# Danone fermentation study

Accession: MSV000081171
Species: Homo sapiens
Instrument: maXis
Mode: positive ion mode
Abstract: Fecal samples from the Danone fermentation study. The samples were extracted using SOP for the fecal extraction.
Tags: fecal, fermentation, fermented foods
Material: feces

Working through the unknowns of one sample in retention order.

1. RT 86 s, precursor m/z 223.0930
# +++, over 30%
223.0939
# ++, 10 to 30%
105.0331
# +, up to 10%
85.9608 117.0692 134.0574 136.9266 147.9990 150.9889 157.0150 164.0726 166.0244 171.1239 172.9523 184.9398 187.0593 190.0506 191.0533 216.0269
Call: Ion formula probably C10H16NaO4+. This scan alone may not settle the call.

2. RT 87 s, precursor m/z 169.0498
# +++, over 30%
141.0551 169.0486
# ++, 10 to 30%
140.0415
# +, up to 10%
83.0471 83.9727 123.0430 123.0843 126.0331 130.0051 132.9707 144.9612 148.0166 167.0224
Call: Composition C8H9O4+; not identified further. This scan alone may not settle the call.

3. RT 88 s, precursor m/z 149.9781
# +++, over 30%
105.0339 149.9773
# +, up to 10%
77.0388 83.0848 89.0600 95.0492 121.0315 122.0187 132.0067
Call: No formula scored well. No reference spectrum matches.
